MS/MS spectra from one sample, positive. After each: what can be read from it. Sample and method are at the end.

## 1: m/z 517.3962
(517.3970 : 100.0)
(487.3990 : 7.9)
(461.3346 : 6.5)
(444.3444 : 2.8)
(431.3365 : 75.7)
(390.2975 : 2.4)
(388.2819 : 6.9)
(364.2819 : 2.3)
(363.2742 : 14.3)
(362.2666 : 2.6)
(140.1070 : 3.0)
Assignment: Ranked ion formulas (unconfirmed): C26H53N4O6+ 0.22; C31H53N2O4+ 0.19. tR 36.3 min.

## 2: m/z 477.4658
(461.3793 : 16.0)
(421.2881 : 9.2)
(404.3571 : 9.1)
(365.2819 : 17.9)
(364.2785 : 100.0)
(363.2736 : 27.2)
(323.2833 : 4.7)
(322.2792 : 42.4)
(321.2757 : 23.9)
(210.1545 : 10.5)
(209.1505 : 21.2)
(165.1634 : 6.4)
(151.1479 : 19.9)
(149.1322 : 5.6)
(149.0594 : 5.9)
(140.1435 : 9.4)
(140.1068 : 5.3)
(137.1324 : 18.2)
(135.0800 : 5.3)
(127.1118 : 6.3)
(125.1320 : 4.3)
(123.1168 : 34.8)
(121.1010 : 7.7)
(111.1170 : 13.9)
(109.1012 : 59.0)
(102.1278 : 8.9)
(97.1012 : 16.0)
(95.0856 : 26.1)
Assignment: Ion formula probably C32H61O2+. A better scan would help confirm this. tR 36.2 min.

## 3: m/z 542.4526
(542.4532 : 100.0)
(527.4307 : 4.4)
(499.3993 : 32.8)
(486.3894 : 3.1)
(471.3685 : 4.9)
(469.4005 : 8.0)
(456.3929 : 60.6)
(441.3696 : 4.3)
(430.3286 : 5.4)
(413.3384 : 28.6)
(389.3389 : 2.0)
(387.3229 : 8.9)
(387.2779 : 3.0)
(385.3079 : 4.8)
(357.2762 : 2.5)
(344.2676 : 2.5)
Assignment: Ranked ion formulas (unconfirmed): C35H60NO3+ 0.21. tR 36.4 min.

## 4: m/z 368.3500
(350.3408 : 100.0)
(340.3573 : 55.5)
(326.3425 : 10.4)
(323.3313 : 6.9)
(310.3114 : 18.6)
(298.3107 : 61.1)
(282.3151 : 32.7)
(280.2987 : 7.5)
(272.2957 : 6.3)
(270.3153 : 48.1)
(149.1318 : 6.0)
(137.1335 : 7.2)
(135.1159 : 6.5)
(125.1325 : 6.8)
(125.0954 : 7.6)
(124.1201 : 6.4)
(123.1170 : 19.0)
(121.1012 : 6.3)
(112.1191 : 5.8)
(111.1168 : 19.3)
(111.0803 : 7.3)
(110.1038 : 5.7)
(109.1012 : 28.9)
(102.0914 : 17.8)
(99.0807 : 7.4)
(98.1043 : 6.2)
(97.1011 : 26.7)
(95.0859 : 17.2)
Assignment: Ion formula probably C23H46NO2+. A better scan would help confirm this. tR 35.9 min.
Fragment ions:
  350.3408 C23H44NO+ loss of H2O
  340.3573 C22H46NO+ loss of CO
  326.3425 C21H44NO+ loss of C2H2O
  323.3313 C22H43O+ loss of CH3NO
  310.3114 C20H40NO+ loss of C3H6O
  298.3107 C19H40NO+ loss of C4H6O
  282.3151 C19H40N+ loss of C4H6O2
  280.2987 C19H38N+ loss of C4H8O2
  272.2957 C17H38NO+ loss of C6H8O
  270.3153 C18H40N+ loss of C5H6O2
  149.1318 C11H17+
  137.1335 C10H17+
  135.1159 C10H15+
  125.1325 C9H17+
  125.0954 C8H13O+
  123.1170 C9H15+
  121.1012 C9H13+
  111.1168 C8H15+
  111.0803 C7H11O+
  109.1012 C8H13+
  102.0914 C5H12NO+
  99.0807 C6H11O+
  97.1011 C7H13+
  95.0859 C7H11+

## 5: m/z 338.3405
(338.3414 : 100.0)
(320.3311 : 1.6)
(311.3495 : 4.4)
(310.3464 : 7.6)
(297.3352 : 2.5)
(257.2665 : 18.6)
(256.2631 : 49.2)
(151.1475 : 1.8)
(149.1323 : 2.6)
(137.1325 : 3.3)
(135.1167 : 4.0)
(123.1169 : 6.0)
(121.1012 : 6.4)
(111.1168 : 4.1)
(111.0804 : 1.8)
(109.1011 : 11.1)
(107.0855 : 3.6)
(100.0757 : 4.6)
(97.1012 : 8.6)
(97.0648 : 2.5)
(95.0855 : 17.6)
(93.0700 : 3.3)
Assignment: Ion formula probably C22H44NO+. tR 35.6 min.
Fragment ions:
  338.3414 precursor
  310.3464 C21H44N+ loss of CO
  256.2631 C16H34NO+ loss of C6H10
  149.1323 C11H17+
  137.1325 C10H17+
  135.1167 C10H15+
  123.1169 C9H15+
  121.1012 C9H13+
  111.1168 C8H15+
  109.1011 C8H13+
  107.0855 C8H11+
  100.0757 C5H10NO+
  97.1012 C7H13+
  97.0648 C6H9O+
  95.0855 C7H11+
  93.0700 C7H9+

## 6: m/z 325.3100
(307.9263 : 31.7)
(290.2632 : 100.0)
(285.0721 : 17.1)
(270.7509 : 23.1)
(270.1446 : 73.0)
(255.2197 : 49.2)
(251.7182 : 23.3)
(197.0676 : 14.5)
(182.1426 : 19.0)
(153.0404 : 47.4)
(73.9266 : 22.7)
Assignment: Ion formula probably C21H41O2+. Much of the strong signal is not assigned to this ion. tR 36.0 min.

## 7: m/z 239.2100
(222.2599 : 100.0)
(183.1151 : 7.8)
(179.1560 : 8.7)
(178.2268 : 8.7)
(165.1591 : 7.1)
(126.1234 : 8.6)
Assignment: Composition C14H27N2O+; not identified further. A better scan would help confirm this. Much of the strong signal is not assigned to this ion. tR 36.5 min.

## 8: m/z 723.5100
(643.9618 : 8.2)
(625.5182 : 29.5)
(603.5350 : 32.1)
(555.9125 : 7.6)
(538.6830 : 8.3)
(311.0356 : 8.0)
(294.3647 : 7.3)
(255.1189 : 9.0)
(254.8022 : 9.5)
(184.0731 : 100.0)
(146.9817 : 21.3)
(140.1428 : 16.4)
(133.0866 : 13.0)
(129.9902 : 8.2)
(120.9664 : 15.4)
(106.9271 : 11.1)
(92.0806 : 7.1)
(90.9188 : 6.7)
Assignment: By mass alone: 140.1428 C9H18N+, 133.0866 C6H13O3+. tR 36.0 min.

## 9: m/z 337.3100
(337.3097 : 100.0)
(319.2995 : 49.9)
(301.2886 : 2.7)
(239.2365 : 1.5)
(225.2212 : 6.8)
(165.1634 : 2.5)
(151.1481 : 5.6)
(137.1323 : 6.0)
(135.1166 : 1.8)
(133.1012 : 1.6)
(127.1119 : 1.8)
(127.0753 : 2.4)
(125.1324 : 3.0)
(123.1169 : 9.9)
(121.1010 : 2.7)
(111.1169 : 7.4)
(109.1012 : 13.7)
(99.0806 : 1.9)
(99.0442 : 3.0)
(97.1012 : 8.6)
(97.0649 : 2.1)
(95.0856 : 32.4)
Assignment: A weak lead: FA 22:2, C22H40O2, [M+H]+. tR 35.6 min.
Fragment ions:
  337.3097 precursor
  319.2995 C22H39O+ loss of H2O
  301.2886 C22H37+ loss of 2 H2O
  225.2212 C15H29O+
  165.1634 C12H21+
  151.1481 C11H19+
  137.1323 C10H17+
  127.0753 C7H11O2+
  125.1324 C9H17+
  123.1169 C9H15+
  121.1010 C9H13+
  111.1169 C8H15+
  109.1012 C8H13+
  99.0442 C5H7O2+
  97.1012 C7H13+
  97.0649 C6H9O+
  95.0856 C7H11+

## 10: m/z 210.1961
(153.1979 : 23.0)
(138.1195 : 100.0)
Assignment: Composition C12H24N3+; not identified further. A better scan would help confirm this. Much of the strong signal is not assigned to this ion. tR 36.2 min.

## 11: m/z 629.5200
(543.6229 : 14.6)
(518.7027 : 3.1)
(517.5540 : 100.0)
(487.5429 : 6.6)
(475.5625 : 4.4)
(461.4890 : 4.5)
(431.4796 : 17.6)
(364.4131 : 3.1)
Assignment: Reads as inorganic or metal-containing ion. A better scan would help confirm this. tR 35.7 min.

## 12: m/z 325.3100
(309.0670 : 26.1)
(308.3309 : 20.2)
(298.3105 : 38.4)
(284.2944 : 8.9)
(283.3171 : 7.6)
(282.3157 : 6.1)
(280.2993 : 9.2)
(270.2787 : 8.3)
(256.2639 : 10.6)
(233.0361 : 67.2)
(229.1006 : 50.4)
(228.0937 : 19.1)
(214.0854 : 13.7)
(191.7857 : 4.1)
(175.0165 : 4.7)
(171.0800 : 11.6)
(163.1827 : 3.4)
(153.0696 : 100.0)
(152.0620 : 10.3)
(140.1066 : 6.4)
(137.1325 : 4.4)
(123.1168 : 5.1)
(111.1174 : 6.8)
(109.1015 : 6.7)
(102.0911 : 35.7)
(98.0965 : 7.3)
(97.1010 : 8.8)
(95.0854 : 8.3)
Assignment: By mass alone: 123.1168 C9H15+, 111.1174 C8H15+, 109.1015 C8H13+, 98.0965 C6H12N+, 97.1010 C7H13+, 95.0854 C7H11+. tR 36.0 min.

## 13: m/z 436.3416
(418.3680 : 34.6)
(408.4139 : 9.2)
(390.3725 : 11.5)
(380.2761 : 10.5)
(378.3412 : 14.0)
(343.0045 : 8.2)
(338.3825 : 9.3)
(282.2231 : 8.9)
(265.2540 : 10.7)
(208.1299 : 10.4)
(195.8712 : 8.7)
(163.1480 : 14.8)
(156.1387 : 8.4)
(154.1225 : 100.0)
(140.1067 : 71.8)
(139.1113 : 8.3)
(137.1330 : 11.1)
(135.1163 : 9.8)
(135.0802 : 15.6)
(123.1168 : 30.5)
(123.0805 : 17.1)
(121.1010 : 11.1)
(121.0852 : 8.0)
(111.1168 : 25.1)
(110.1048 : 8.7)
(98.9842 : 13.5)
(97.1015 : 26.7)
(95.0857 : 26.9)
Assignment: Ion formula probably C26H46NO4+. tR 35.6 min.
Fragment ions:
  265.2540 C18H33O+
  163.1480 C12H19+
  156.1387 C9H18NO+
  154.1225 C9H16NO+
  139.1113 C9H15O+
  137.1330 C10H17+
  135.1163 C10H15+
  135.0802 C9H11O+
  123.1168 C9H15+
  123.0805 C8H11O+
  121.1010 C9H13+
  121.0852 C5H13O3+
  111.1168 C8H15+
  97.1015 C7H13+
  95.0857 C7H11+

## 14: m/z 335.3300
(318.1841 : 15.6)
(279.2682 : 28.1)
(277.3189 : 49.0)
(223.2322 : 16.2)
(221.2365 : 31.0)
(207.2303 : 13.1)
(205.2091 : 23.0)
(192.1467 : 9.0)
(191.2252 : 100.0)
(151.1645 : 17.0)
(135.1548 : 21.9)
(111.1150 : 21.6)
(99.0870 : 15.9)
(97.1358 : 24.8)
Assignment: Composition C23H43O+; not identified further. A better scan would help confirm this. Much of the strong signal is not assigned to this ion. tR 35.8 min.

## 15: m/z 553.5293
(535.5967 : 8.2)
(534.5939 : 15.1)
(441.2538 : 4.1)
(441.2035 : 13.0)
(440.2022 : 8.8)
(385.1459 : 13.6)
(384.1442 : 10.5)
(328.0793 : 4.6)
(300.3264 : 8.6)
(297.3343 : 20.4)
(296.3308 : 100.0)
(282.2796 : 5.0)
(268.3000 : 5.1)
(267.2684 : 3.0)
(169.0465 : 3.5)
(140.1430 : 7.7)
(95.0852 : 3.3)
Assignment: By mass alone: 140.1430 C9H18N+. Ranked ion formulas (unconfirmed): C34H69N2O3+ 0.19. tR 36.1 min.

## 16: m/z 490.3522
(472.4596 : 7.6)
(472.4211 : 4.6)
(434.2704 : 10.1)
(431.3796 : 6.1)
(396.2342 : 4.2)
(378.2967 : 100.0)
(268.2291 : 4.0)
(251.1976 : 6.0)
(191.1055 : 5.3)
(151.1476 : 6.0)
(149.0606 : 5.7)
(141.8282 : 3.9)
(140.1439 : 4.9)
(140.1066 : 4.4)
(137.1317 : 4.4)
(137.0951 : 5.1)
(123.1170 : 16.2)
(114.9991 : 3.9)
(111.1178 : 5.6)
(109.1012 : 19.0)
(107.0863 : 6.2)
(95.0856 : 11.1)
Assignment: Ion formula probably C29H48NO5+. tR 35.9 min.

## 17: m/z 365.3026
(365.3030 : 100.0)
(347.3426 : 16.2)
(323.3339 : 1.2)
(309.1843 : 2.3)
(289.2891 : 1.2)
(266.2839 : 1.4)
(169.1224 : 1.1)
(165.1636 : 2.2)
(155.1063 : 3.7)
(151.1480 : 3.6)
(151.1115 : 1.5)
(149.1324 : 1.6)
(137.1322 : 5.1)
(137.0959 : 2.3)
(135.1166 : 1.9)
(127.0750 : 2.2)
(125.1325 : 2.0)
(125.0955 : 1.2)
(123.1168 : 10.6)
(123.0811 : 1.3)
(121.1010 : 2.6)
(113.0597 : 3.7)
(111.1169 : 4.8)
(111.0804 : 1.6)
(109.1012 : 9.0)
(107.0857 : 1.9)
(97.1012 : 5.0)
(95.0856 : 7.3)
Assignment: By mass alone: 165.1636 C12H21+, 151.1480 C11H19+, 149.1324 C11H17+, 137.1322 C10H17+, 135.1166 C10H15+, 125.1325 C9H17+, 123.1168 C9H15+, 123.0811 C8H11O+, 121.1010 C9H13+, 111.1169 C8H15+, 109.1012 C8H13+, 107.0857 C8H11+, 97.1012 C7H13+, 95.0856 C7H11+. tR 36.1 min.

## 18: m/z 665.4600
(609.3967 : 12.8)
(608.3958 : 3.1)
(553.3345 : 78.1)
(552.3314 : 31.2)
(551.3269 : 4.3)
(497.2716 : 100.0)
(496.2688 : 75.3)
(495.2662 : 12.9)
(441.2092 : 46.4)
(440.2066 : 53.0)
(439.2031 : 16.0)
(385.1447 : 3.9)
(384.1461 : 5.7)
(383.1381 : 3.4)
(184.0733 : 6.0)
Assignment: Ion formula probably C42H64O4P+. The selected precursor is its M+2 isotope peak. tR 36.4 min.

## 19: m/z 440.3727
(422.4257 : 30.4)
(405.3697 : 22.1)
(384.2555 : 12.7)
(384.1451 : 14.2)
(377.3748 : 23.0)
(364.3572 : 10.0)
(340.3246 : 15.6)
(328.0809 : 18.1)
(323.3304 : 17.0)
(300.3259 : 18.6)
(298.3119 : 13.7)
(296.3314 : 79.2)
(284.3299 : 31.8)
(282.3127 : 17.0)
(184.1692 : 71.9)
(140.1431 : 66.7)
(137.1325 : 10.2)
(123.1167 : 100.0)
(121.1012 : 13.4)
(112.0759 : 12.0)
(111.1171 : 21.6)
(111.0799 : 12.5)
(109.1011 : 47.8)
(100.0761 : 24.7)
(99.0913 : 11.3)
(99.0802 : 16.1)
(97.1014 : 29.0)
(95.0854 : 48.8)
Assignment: Ion formula probably C26H50NO4+. tR 35.7 min.
Fragment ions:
  364.3572 C24H46NO+ loss of C2H4O3
  323.3304 C22H43O+
  300.3259 C19H42NO+
  298.3119 C19H40NO+
  296.3314 C20H42N+
  284.3299 C19H42N+
  184.1692 C11H22NO+
  140.1431 C9H18N+
  137.1325 C10H17+
  123.1167 C9H15+
  121.1012 C9H13+
  112.0759 C6H10NO+
  111.1171 C8H15+
  111.0799 C7H11O+
  109.1011 C8H13+
  100.0761 C5H10NO+
  99.0802 C6H11O+
  97.1014 C7H13+
  95.0854 C7H11+

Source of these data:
Source: Homo sapiens
MS platform: LTQ Orbitrap Velos
Time: 48 h
Treatment: icMERS-CoV infection
Method: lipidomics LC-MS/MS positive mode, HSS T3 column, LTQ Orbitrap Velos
Material: primary human airway epithelial cells
Study: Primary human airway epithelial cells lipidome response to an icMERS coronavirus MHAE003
